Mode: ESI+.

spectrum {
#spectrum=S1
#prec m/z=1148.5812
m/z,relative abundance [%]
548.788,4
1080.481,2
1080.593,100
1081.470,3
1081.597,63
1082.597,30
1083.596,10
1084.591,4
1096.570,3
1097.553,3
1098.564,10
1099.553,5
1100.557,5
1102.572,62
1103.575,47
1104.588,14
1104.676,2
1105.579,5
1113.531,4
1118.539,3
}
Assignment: Mass differences fit CO2 to 1104.588, CH2O2 to 1102.572. No confident formula. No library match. Observed at 452 s.

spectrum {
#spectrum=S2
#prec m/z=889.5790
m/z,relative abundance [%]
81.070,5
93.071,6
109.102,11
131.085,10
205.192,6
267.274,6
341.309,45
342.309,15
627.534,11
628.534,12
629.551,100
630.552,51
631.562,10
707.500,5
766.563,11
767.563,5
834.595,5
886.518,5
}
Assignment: Tentatively the lipid PI 38:3 (C47H85O13P, [M+H]+). Observed at 519 s.
Annotated peaks: 767.563 C44H79O10+ | 707.500 C41H72O7P+ | 629.551 C41H73O4+ | 627.534 C41H71O4+ | 131.085 C10H11+ | 109.102 C8H13+ | 93.071 C7H9+ | 81.070 C6H9+

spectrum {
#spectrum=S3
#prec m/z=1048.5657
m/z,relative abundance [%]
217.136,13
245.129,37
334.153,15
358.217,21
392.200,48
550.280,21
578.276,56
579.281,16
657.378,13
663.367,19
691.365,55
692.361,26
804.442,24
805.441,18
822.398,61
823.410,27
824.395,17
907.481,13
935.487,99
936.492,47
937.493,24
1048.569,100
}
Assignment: Tentatively CCC(C)C1NC(=O)C(Cc2c[nH]c3ccccc23)NC(=O)C(Cc2ccccc2)NC(=O)C(Cc2ccccc2)NC(=O)C2CCCN2C(=O)C(CC(C)C)NC(=O)C(CC(C)C)NC(=O)C(CCSC)NC1=O or a related isomer (C57H77N9O8S, [M+H]+). Class: Carboxylic acids and derivatives. Observed at 476 s.
Candidates for C57H77N9O8S [M+H]+, with the chance of each: 18% CCC(C)C1NC(=O)C(Cc2c[nH]c3ccccc23)NC(=O)C(Cc2ccccc2)NC(=O)C(Cc2ccccc2)NC(=O)C2CCCN2C(=O)C(CC(C)C)NC(=O)C(CC(C)C)NC(=O)C(CCSC)NC1=O | 8% CCC(C)C1NC(=O)C(Cc2c[nH]c3ccccc23)NC(=O)C(Cc2ccccc2)NC(=O)C(Cc2ccccc2)NC(=O)C2CCCN2C(=O)C(C(C)CC)NC(=O)C(C(C)CC)NC(=O)C(CCSC)NC1=O (in silico) | 74% something else

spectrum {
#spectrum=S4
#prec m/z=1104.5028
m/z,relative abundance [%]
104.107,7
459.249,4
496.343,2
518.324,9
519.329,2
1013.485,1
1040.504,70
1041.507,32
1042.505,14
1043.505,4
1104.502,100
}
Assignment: Tentative composition C56H75N9NaO9S2+. Observed at 425 s.

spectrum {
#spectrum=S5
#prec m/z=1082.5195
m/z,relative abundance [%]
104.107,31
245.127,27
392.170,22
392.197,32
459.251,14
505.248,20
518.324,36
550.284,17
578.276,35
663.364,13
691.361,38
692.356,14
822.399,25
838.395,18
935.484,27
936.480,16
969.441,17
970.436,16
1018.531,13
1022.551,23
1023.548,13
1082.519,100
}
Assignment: Ion C56H76N9O9S2+, likely [M+H]+ of C56H75N9O9S2; structure open. Observed at 425 s.
Annotated peaks: 1082.519 precursor | 1022.551 C55H76N9O8S+ | 1018.531 C56H74N8O8S+• | 970.436 C54H64N7O6S2+ | 969.441 C55H65N6O6S2+ | 245.127 C14H17N2O2+ | 104.107 C5H14NO+
Candidates for C56H75N9O9S2 [M+H]+, with the chance of each: 15% CCC(C)C1NC(=O)C(Cc2c[nH]c3ccccc23)NC(=O)C(Cc2ccccc2)NC(=O)C(Cc2ccccc2)NC(=O)C2CCCN2C(=O)C(CC[S+](C)[O-])NC(=O)C(C(C)CC)NC(=O)C(CCSC)NC1=O (in silico) | 6% Cyclolinopeptide H, CCC(C)C1NC(=O)C(Cc2c[nH]c3ccccc23)NC(=O)C(Cc2ccccc2)NC(=O)C(Cc2ccccc2)NC(=O)C2CCCN2C(=O)C(CCSC)NC(=O)C(C(C)CC)NC(=O)C(CC[S+](C)[O-])NC1=O | 79% something else

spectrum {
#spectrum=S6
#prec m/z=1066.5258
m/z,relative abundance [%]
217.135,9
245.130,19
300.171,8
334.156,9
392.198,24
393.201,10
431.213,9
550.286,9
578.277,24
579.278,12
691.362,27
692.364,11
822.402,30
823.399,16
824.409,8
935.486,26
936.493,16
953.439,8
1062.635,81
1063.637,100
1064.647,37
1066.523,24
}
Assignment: Ion C56H76N9O8S2+, likely [M+H]+ of C56H75N9O8S2; structure open. Some main peaks are unassigned, so the spectrum may be mixed. Observed at 468 s.

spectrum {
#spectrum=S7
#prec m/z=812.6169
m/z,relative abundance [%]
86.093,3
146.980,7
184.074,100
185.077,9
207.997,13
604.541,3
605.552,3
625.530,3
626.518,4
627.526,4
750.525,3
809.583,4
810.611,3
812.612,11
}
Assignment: Ion C46H87NO8P+, likely [M+H]+ of C46H86NO8P; structure open. This scan alone may not settle the call. Observed at 477 s.
Annotated peaks: 812.612 precursor | 184.074 C5H15NO4P+

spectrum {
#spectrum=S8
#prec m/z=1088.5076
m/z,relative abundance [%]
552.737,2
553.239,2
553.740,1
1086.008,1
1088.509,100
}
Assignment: Tentative composition C56H75N9NaO8S2+. This ion alone may not settle the call. Observed at 467 s.

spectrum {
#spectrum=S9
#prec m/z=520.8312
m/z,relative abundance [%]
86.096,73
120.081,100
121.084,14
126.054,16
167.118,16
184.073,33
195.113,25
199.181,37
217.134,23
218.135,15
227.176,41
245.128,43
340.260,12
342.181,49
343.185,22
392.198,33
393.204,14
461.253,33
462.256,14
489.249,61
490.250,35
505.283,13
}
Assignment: Small ions: 120.081 C8H10N+, 86.096 C5H12N+. No confident formula. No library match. Observed at 466 s.

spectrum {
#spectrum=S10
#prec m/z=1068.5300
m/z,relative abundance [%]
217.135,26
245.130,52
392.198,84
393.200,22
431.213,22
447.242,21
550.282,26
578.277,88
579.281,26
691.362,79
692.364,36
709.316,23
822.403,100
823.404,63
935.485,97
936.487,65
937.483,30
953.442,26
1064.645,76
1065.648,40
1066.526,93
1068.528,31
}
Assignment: Ion C56H76N9O8S2+, likely [M+H]+ of C56H75N9O8S2; structure open. The selected precursor is its M+2 isotope peak. Observed at 467 s.

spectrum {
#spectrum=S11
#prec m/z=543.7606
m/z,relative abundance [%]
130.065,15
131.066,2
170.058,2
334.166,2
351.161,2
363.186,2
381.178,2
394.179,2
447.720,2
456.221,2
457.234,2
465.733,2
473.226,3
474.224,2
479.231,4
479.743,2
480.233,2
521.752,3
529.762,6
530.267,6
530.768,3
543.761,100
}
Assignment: Mass differences fit CH2O2 + H2O to 479.743. Small ions: 130.065 C9H8N+. No confident formula. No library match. Observed at 477 s.

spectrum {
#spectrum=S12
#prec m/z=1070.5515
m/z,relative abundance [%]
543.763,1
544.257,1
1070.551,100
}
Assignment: Tentative composition C57H77N9NaO8S+. This ion alone may not settle the call. Observed at 478 s.

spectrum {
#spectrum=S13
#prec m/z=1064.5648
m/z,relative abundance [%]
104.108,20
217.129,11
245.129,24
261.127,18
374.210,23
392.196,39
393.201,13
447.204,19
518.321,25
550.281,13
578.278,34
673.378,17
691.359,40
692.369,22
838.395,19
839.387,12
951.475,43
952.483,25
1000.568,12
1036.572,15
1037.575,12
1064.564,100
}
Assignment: Tentatively Cyclolinopeptide D, CCC(C)C1NC(=O)C(Cc2c[nH]c3ccccc23)NC(=O)C(Cc2ccccc2)NC(=O)C(Cc2ccccc2)NC(=O)C2CCCN2C(=O)C(C(C)CC)NC(=O)C(C(C)CC)NC(=O)C(CC[S+](C)[O-])NC1=O or a related isomer (C57H77N9O9S, [M+H]+). Class: Carboxylic acids and derivatives. Observed at 424 s.
Annotated peaks: 1064.564 precursor | 1036.572 C56H78N9O8S+ | 952.483 C51H68N8O8S+• | 951.475 C51H67N8O8S+ | 217.129 C8H17N4O3+
Candidates for C57H77N9O9S [M+H]+, with the chance of each: 19% Cyclolinopeptide D, CCC(C)C1NC(=O)C(Cc2c[nH]c3ccccc23)NC(=O)C(Cc2ccccc2)NC(=O)C(Cc2ccccc2)NC(=O)C2CCCN2C(=O)C(C(C)CC)NC(=O)C(C(C)CC)NC(=O)C(CC[S+](C)[O-])NC1=O | 15% CCC(C)C1NC(=O)C(Cc2c[nH]c3ccccc23)NC(=O)C(Cc2ccccc2)NC(=O)C(Cc2ccccc2)NC(=O)C2CCCN2C(=O)C(CC(C)C)NC(=O)C(CC(C)C)NC(=O)C(CC[S+](C)[O-])NC1=O | 66% something else

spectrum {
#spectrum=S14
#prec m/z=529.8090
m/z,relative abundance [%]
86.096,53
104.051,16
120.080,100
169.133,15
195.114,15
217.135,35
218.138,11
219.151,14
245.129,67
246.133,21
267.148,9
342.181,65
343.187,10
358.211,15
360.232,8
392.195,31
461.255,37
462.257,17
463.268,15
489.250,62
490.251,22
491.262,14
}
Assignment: Small ions: 120.080 C8H10N+, 86.096 C5H12N+. No confident formula. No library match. Observed at 451 s.

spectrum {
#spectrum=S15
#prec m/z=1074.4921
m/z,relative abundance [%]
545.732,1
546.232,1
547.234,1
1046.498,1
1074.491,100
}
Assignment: The ion is C55H73N9NaO8S2+. This ion alone may not settle the call. Observed at 456 s.

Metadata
Source given for the study: food metagenome
MS platform: maXis
Preparation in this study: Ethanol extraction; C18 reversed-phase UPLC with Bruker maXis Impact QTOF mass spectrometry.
Sample: material: food; extract: ethanol; method: C18 RP-UPLC, Bruker maXis Impact QTOF
Title: ONR - Human Diet - QTOF
Keywords: food
Repository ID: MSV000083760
